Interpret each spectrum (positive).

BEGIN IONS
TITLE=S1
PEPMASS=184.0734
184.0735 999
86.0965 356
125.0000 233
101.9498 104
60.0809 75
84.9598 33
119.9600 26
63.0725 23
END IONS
[M]+ of C5H15NO4P, probably Phosphocholine, C[N+](C)(C)CCOP(=O)([O-])O. tR 29.2 min.
Peak formulas, by exact mass: 60.0809: C3H10N+ protonated trimethylamine; 86.0965: C5H12N+; 125.0000: C2H6O4P+; 184.0735: C5H15NO4P+ (precursor)
Structure candidates for C5H14NO4P [M]+, most likely first: Phosphocholine, C[N+](C)(C)CCOP(=O)([O-])O (0.82); none of these (0.18)

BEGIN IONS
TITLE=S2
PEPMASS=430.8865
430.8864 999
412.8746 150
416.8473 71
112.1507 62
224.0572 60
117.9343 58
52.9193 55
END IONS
Likely inorganic or metal-containing ion. tR 23.6 min.

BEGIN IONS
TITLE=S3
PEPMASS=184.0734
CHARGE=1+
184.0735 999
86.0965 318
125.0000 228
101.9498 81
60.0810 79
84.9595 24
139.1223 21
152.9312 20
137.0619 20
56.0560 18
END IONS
[M]+ of C5H15NO4P, probably Phosphocholine, C[N+](C)(C)CCOP(=O)([O-])O. tR 28.0 min.
Peak formulas, by exact mass: 60.0810: C3H10N+ protonated trimethylamine; 86.0965: C5H12N+; 125.0000: C2H6O4P+; 184.0735: C5H15NO4P+ (precursor)
Structure candidates for C5H14NO4P [M]+, most likely first: Phosphocholine, C[N+](C)(C)CCOP(=O)([O-])O (0.81); none of these (0.19)

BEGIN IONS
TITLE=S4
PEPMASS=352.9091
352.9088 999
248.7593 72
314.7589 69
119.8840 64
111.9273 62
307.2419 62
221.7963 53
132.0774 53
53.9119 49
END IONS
Likely inorganic or metal-containing ion. tR 26.5 min.

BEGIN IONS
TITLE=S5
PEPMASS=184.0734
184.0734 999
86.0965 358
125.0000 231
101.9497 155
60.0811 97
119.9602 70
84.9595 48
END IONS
[M]+ of C5H15NO4P, probably Phosphocholine, C[N+](C)(C)CCOP(=O)([O-])O. tR 31.0 min.
Peak formulas, by exact mass: 60.0811: C3H10N+ protonated trimethylamine; 86.0965: C5H12N+; 125.0000: C2H6O4P+; 184.0734: C5H15NO4P+ (precursor)
Structure candidates for C5H14NO4P [M]+, most likely first: Phosphocholine, C[N+](C)(C)CCOP(=O)([O-])O (0.82); none of these (0.18)

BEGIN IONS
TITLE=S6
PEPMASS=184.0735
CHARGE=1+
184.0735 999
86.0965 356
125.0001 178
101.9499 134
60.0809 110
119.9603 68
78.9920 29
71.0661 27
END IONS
[M]+ of C5H15NO4P, probably Phosphocholine, C[N+](C)(C)CCOP(=O)([O-])O. tR 30.5 min.
Peak formulas, by exact mass: 60.0809: C3H10N+ protonated trimethylamine; 86.0965: C5H12N+; 125.0001: C2H6O4P+; 184.0735: C5H15NO4P+ (precursor)
Structure candidates for C5H14NO4P [M]+, most likely first: Phosphocholine, C[N+](C)(C)CCOP(=O)([O-])O (0.82); none of these (0.18)

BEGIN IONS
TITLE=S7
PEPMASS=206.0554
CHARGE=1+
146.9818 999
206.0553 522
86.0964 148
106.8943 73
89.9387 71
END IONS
[M+Na]+ of C5H14NO4P; best candidate, uncertain: Phosphocholine, C[N+](C)(C)CCOP(=O)([O-])O. Likely class: Organic phosphonic acids and derivatives. tR 24.4 min.
Peak formulas, by exact mass: 86.0964: C5H12N+; 146.9818: C2H5NaO4P+; 206.0553: C5H14NNaO4P+ (precursor)
Structure candidates for C5H14NO4P [M+Na]+, most likely first: Phosphocholine, C[N+](C)(C)CCOP(=O)([O-])O (0.68); [(1R)-1-hydroxy-2-(trimethylamino)ethyl]phosphonate, C[N+](C)(C)CC(O)P(=O)([O-])O (0.03); none of these (0.29)

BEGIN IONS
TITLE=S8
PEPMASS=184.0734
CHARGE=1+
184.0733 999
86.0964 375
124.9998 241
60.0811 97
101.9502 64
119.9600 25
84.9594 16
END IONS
[M]+ of C5H15NO4P, probably Phosphocholine, C[N+](C)(C)CCOP(=O)([O-])O. tR 26.4 min.
Peak formulas, by exact mass: 60.0811: C3H10N+ protonated trimethylamine; 86.0964: C5H12N+; 124.9998: C2H6O4P+; 184.0733: C5H15NO4P+ (precursor)
Structure candidates for C5H14NO4P [M]+, most likely first: Phosphocholine, C[N+](C)(C)CCOP(=O)([O-])O (0.81); none of these (0.19)

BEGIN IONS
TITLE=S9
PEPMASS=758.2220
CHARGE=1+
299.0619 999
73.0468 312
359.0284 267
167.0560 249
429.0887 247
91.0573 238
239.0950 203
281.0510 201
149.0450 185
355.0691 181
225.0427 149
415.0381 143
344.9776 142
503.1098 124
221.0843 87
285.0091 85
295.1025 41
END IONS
Small ions: 167.0560 C6H7N4O2+, 149.0450 C5H9O5+. tR 43.2 min.

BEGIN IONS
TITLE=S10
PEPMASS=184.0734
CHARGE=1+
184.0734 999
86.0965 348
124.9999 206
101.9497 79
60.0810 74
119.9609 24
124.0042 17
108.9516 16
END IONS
[M]+ of C5H15NO4P, probably Phosphocholine, C[N+](C)(C)CCOP(=O)([O-])O. tR 27.4 min.
Peak formulas, by exact mass: 60.0810: C3H10N+ protonated trimethylamine; 86.0965: C5H12N+; 124.9999: C2H6O4P+; 184.0734: C5H15NO4P+ (precursor)
Structure candidates for C5H14NO4P [M]+, most likely first: Phosphocholine, C[N+](C)(C)CCOP(=O)([O-])O (0.82); none of these (0.18)

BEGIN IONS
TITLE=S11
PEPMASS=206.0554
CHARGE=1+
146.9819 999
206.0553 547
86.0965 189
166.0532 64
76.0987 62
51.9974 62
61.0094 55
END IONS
[M+Na]+ of C5H14NO4P; best candidate, uncertain: Phosphocholine, C[N+](C)(C)CCOP(=O)([O-])O. Likely class: Organic phosphonic acids and derivatives. tR 23.6 min.
Peak formulas, by exact mass: 86.0965: C5H12N+; 146.9819: C2H5NaO4P+; 206.0553: C5H14NNaO4P+ (precursor)
Structure candidates for C5H14NO4P [M+Na]+, most likely first: Phosphocholine, C[N+](C)(C)CCOP(=O)([O-])O (0.62); none of these (0.38)

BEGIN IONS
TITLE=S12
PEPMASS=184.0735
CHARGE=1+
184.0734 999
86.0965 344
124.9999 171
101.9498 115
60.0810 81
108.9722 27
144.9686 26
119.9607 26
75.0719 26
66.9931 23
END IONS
[M]+ of C5H15NO4P, probably Phosphocholine, C[N+](C)(C)CCOP(=O)([O-])O. tR 29.5 min.
Peak formulas, by exact mass: 60.0810: C3H10N+ protonated trimethylamine; 86.0965: C5H12N+; 124.9999: C2H6O4P+; 184.0734: C5H15NO4P+ (precursor)
Structure candidates for C5H14NO4P [M]+, most likely first: Phosphocholine, C[N+](C)(C)CCOP(=O)([O-])O (0.81); none of these (0.19)

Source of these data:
Acquired on: Q Exactive HF
Preparation in this study: Untargeted LC-MS on Q Exactive HF with data-dependent acquisition, reversed-phase and HILIC, positive mode.
Study design: Study of how the MYC co-factor Host Cell Factor-1 contributes to MYC-driven gene expression in a B cell lymphoma model using loss and gain of function.
This injection: method: HILIC, positive mode, DDA; run type: pooled QC
Data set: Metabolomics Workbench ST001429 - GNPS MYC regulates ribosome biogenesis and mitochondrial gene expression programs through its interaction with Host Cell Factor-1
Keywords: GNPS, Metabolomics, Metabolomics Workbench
